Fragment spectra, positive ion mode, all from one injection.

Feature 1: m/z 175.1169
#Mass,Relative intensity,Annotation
70.065,100,C4H8N+
130.095,25,C5H12N3O+ (loss of CH3NO)
116.067,11,
60.055,9,
175.118,7,C6H15N4O2+ precursor
72.078,4,
Annotation: Likely formula C6H14N4O2 ([M+H]+, ion C6H15N4O2+). Class: Carboxylic acids and derivatives. Retention time: 14 s.
Candidates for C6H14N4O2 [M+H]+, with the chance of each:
21% Arginine, NC(N)=NCCCC(N)C(=O)O
79% not listed

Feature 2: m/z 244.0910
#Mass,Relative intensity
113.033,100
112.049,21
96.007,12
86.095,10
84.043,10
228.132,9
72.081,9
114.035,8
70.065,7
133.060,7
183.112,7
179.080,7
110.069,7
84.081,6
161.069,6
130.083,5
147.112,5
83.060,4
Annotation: By mass alone: 113.033 C4H5N2O2+, 86.095 C5H12N+, 84.043 C4H6NO+, 72.081 C4H10N+, 70.065 C4H8N+. Retention time: 20 s.

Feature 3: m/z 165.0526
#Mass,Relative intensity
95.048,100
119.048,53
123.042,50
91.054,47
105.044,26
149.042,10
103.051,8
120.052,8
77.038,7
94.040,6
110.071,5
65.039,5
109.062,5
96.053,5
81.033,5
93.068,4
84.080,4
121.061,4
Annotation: By mass alone: 91.054 C7H7+, 65.039 C5H5+. Commonly read as 91.054 (benzyl or tropylium), though other structures fit. Retention time: 20 s.

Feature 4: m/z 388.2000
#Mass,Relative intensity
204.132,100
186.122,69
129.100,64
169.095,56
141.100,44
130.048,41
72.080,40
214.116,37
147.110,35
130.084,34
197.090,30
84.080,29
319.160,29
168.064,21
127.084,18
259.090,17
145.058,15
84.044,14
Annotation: By mass alone: 147.110 C6H15N2O2+, 145.058 C5H9N2O3+, 84.080 C5H10N+, 84.044 C4H6NO+, 72.080 C4H10N+. Commonly read as 84.080 (lysine or pipecolate immonium), though other structures fit. Retention time: 28 s.

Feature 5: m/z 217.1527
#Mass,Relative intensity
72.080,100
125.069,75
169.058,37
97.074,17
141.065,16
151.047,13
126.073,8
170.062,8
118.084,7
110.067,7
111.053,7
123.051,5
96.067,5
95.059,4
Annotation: By mass alone: 118.084 C5H12NO2+, 72.080 C4H10N+. Retention time: 29 s.

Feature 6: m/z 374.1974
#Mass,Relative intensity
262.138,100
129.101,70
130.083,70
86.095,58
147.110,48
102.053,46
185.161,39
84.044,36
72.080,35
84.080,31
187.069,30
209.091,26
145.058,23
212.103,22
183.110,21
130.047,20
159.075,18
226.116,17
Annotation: By mass alone: 147.110 C6H15N2O2+, 145.058 C5H9N2O3+, 86.095 C5H12N+, 84.080 C5H10N+, 84.044 C4H6NO+, 72.080 C4H10N+. Commonly read as 86.095 (leucine or isoleucine immonium), 84.080 (lysine or pipecolate immonium), 84.044 (glutamate or glutamine fragment), though other structures fit. Retention time: 29 s.

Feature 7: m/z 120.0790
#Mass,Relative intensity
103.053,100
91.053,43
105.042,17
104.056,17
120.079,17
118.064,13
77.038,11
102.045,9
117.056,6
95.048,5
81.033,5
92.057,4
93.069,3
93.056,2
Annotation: By mass alone: 118.064 C8H8N+, 77.038 C6H5+. Retention time: 32 s.

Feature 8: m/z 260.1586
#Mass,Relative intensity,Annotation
84.043,100,C4H6NO+
242.147,78,C11H20N3O3+ (loss of H2O)
86.095,74,C5H12N+
197.126,72,C10H17N2O2+ (loss of CH5NO2)
196.142,55,C10H18N3O+ (loss of CH2O2 + H2O)
83.060,44,C4H7N2+
132.100,41,C6H14NO2+
129.064,40,C5H9N2O2+
101.070,15,C4H9N2O+
84.078,10,
110.070,10,C5H8N3+
243.141,10,
198.125,8,
152.103,8,
120.080,8,
129.098,6,
169.130,5,
87.095,5,
Annotation: Tentatively Gln-Leu, CC(C)CC(NC(=O)C(N)CCC(N)=O)C(=O)O or a related isomer (C11H21N3O4, [M+H]+). Class: Carboxylic acids and derivatives. Retention time: 33 s.
Candidates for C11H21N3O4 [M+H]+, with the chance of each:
54% Gln-Leu, CC(C)CC(NC(=O)C(N)CCC(N)=O)C(=O)O
5% Gln-Ile, CCC(C)C(NC(=O)C(N)CCC(N)=O)C(=O)O
41% not listed

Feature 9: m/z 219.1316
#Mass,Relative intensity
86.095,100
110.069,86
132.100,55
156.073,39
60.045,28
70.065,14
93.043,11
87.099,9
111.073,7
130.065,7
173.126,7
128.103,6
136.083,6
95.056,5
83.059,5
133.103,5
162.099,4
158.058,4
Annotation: The ion at 110.069 would be the monomer if this is a proton-bound dimer. By mass alone: 86.095 C5H12N+. Commonly read as 86.095 (leucine or isoleucine immonium), though other structures fit. Retention time: 36 s.

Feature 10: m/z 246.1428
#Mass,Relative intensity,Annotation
141.100,100,
86.095,66,C5H12N+
110.022,55,C5H4NO2+
113.106,50,C6H13N2+
166.084,36,C9H12NO2+ (loss of CH8N2O2)
124.038,17,C6H6NO2+
187.104,14,
98.021,13,C4H4NO2+
88.039,12,C3H6NO2+
132.100,12,C6H14NO2+
156.099,11,C8H14NO2+ (loss of C2H6N2O2)
69.069,10,C5H9+
155.117,8,C8H15N2O+ (loss of C2H5NO3)
120.079,7,
85.039,7,C3H5N2O+
201.120,7,
87.054,7,C3H7N2O+
110.069,6,
Annotation: Composition C10H20N3O4+; not identified further. Class: Carboxylic acids and derivatives. Retention time: 37 s.

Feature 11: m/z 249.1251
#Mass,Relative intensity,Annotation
141.100,100,C7H13N2O+
86.095,81,C5H12N+
113.106,54,C6H13N2+
132.100,46,C6H14NO2+
88.038,43,C3H6NO2+
110.022,39,C5H4NO2+
166.085,24,C9H12NO2+ (loss of CH9NOS)
201.122,23,C9H17N2O3+ (loss of CH4S)
156.100,21,C8H14NO2+ (loss of C2H7NOS)
104.051,21,
124.036,17,
155.116,16,C8H15N2O+ (loss of C2H6O2S)
110.069,11,
84.079,11,C5H10N+
87.098,9,
98.023,9,C4H4NO2+
142.105,9,
138.089,9,C8H12NO+
Annotation: Best ion formula, uncertain: C10H21N2O3S+. Class: Carboxylic acids and derivatives. Retention time: 42 s.

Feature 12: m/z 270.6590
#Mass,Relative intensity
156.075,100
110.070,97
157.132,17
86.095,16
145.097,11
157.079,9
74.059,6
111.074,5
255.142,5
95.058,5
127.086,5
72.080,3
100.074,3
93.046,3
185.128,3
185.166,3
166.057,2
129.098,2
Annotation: Unknown. Retention time: 46 s.

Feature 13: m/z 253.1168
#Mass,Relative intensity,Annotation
120.079,100,
166.085,16,C9H12NO2+ (loss of C3H5NO2)
121.083,10,
195.110,9,C10H15N2O2+ (loss of C2H2O2)
103.053,7,C8H7+
131.046,5,
207.111,4,C11H15N2O2+ (loss of CH2O2)
144.078,4,
110.069,3,
167.116,2,
60.047,2,
125.069,2,
149.059,2,
107.047,2,
Annotation: Tentatively Ser-phe, NC(CO)C(=O)NC(Cc1ccccc1)C(=O)O or a related isomer (C12H16N2O4, [M+H]+). Class: Carboxylic acids and derivatives. Retention time: 50 s.
Candidates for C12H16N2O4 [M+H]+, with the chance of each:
67% Ser-phe, NC(CO)C(=O)NC(Cc1ccccc1)C(=O)O
33% not listed

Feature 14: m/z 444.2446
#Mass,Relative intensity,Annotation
203.101,100,C8H15N2O4+
167.080,35,C8H11N2O2+
187.105,32,
143.079,20,
215.137,15,C10H19N2O3+
204.101,14,
115.085,12,C5H11N2O+
232.109,11,C17H14N+
214.094,11,C12H12N3O+
217.117,11,C9H17N2O4+
197.127,10,C10H17N2O2+
184.104,10,
70.066,9,C4H8N+
201.119,8,
173.127,8,C8H17N2O2+
166.092,7,
102.053,7,C4H8NO2+
86.095,7,C5H12N+
Annotation: Best ion formula, uncertain: C19H34N5O7+. Retention time: 50 s.

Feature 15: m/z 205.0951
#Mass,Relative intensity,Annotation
118.063,100,C8H8N+ from *c1c[nH]c2ccccc12
146.058,96,C9H8NO+ (loss of C2H5NO)
143.071,56,
144.078,49,C10H10N+ (loss of CH3NO2)
132.079,31,C9H10N+ from *Cc1c[nH]c2ccccc12
142.063,27,C10H8N+ (loss of CH5NO2)
115.052,20,C9H7+ (loss of C2H6N2O2)
130.063,19,C9H8N+ indolylmethyl (quinolinium)
170.058,18,C11H8NO+ (loss of H2O + NH3)
159.089,16,C10H11N2+ tryptophan immonium
188.069,15,C11H10NO2+ (loss of NH3)
117.057,14,
147.061,8,
119.066,8,
91.053,6,C7H7+
145.082,4,
155.058,4,
116.056,3,
Annotation: [M+H]+ of C11H12N2O2, probably Tryptophan, NC(Cc1c[nH]c2ccccc12)C(=O)O. Class: Indoles and derivatives. Retention time: 56 s.
Candidates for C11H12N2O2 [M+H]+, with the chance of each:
72% Tryptophan, NC(Cc1c[nH]c2ccccc12)C(=O)O
28% not listed

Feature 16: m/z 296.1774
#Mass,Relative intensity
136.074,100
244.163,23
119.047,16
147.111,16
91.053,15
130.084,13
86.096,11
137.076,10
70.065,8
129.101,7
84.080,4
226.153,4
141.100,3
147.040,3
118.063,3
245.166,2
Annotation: Ranked ion formulas (unconfirmed): C18H22N3O+ (score 0.26, explains 61%). By mass alone: 147.111 C6H15N2O2+, 86.096 C5H12N+, 70.065 C4H8N+. Retention time: 72 s.

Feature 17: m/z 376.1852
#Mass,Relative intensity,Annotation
279.131,100,C14H19N2O4+ (loss of C5H7NO)
175.089,48,
104.051,30,
70.065,27,C4H8N+
130.068,19,
280.134,16,
143.114,14,
203.082,13,C16H11+
376.185,12,C19H26N3O5+ precursor
167.078,10,
171.111,9,C8H15N2O2+
98.059,8,C5H8NO+
176.094,6,
86.096,6,C5H12N+
184.101,6,
110.071,6,
72.081,6,C4H10N+
136.076,5,C8H10NO+
Annotation: Tentatively Pro-Pro-Tyr, O=C(O)C(Cc1ccc(O)cc1)NC(=O)C1CCCN1C(=O)C1CCCN1 or a related isomer (C19H25N3O5, [M+H]+). Class: Polypeptides. A better scan would help confirm this. Retention time: 73 s.
Candidates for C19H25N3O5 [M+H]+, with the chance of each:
67% Pro-Pro-Tyr, O=C(O)C(Cc1ccc(O)cc1)NC(=O)C1CCCN1C(=O)C1CCCN1
33% not listed

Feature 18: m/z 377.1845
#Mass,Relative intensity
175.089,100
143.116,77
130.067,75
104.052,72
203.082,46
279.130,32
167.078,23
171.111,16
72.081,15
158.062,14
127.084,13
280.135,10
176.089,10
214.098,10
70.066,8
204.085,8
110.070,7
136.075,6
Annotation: By mass alone: 72.081 C4H10N+, 70.066 C4H8N+. Retention time: 74 s.

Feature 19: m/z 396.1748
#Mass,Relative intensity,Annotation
120.078,100,
249.122,14,C13H17N2O3+
102.053,14,C4H8NO2+
231.094,13,C9H15N2O5+
121.081,9,
213.083,7,
84.042,6,C4H6NO+
103.052,5,C8H7+
Annotation: Tentatively Phe-Glu-Thr, CC(O)C(NC(=O)C(CCC(=O)O)NC(=O)C(N)Cc1ccccc1)C(=O)O or a related isomer (C18H25N3O7, [M+H]+). Retention time: 81 s.
Candidates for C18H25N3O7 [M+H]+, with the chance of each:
40% Phe-Glu-Thr, CC(O)C(NC(=O)C(CCC(=O)O)NC(=O)C(N)Cc1ccccc1)C(=O)O
20% Glu-Phe-Thr, CC(O)C(NC(=O)C(Cc1ccccc1)NC(=O)C(N)CCC(=O)O)C(=O)O
40% not listed

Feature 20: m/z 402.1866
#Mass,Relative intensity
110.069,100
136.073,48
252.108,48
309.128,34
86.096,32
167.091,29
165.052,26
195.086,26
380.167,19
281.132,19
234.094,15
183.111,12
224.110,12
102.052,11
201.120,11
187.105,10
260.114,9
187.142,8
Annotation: Ranked ion formulas (unconfirmed): C17H28N3O8+ (score 0.08, explains 92%). By mass alone: 86.096 C5H12N+. Commonly read as 86.096 (leucine or isoleucine immonium), though other structures fit. Retention time: 99 s.

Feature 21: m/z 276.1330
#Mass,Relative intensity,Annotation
188.068,100,C11H10NO2+ (loss of C3H8N2O)
146.058,50,C9H8NO+
144.078,17,C10H10N+
159.090,15,C10H11N2+
189.073,14,
118.063,9,C8H8N+
130.064,9,C9H8N+
132.077,8,
147.058,7,
170.056,5,
120.078,4,
205.097,4,
142.060,4,
Annotation: Likely Alanyl-tryptophan, CC(N)C(=O)NC(Cc1c[nH]c2ccccc12)C(=O)O or a close isomer (C14H17N3O3, [M+H]+). Class: Carboxylic acids and derivatives. Retention time: 103 s.
Candidates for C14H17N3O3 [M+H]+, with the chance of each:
71% Alanyl-tryptophan, CC(N)C(=O)NC(Cc1c[nH]c2ccccc12)C(=O)O
29% not listed

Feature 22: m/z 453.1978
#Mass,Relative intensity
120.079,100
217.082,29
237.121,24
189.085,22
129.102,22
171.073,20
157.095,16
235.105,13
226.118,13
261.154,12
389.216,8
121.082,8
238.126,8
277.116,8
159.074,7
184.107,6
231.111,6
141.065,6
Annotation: Ranked ion formulas (unconfirmed): C20H29N4O8+ (score 0.09, explains 96%). Retention time: 106 s.

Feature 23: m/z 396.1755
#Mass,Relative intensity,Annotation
136.074,100,C8H10NO+
251.100,88,C12H15N2O4+
146.058,29,C9H8NO+
206.078,22,C11H12NO3+
191.079,11,C10H11N2O2+
252.103,11,
137.078,10,
188.069,9,C11H10NO2+
135.067,9,
233.091,8,C12H13N2O3+
160.073,6,
234.076,6,
207.083,5,
119.048,5,C8H7O+
216.062,4,C12H10NO3+
118.085,4,
281.144,3,
107.047,3,
Annotation: Tentatively Asp-Tyr-Val, CC(C)C(NC(=O)C(Cc1ccc(O)cc1)NC(=O)C(N)CC(=O)O)C(=O)O or a related isomer (C18H25N3O7, [M+H]+). Retention time: 110 s.
Candidates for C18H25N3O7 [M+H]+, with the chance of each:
68% Asp-Tyr-Val, CC(C)C(NC(=O)C(Cc1ccc(O)cc1)NC(=O)C(N)CC(=O)O)C(=O)O
32% not listed

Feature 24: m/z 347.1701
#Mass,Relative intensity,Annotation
159.089,100,C10H11N2+
132.079,51,C9H10N+
99.054,39,C4H7N2O+
187.085,38,C11H11N2O+
259.106,24,C14H15N2O3+ (loss of C3H8N2O)
144.078,24,C10H10N+
230.128,23,
170.058,16,C11H8NO+
158.082,15,
169.075,13,C11H9N2+
130.062,12,
185.105,10,C12H13N2+
160.094,10,
86.095,8,C5H12N+
133.082,6,
142.063,4,C10H8N+
188.084,4,
145.082,4,
Annotation: Likely CC(N)C(=O)NC(Cc1c[nH]c2ccccc12)C(=O)NC(C)C(=O)O or a close isomer (C17H22N4O4, [M+H]+). Class: Polypeptides. Retention time: 123 s.
Candidates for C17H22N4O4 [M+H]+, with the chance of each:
78% CC(N)C(=O)NC(Cc1c[nH]c2ccccc12)C(=O)NC(C)C(=O)O
22% not listed

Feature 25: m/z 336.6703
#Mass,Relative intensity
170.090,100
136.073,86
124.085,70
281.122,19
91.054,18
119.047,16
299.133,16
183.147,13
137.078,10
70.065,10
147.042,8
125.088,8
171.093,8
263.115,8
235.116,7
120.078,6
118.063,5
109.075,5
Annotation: By mass alone: 91.054 C7H7+, 70.065 C4H8N+. Commonly read as 91.054 (benzyl or tropylium), though other structures fit. Retention time: 133 s.

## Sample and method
Sample origin: Mus musculus
MS platform: impact
Sample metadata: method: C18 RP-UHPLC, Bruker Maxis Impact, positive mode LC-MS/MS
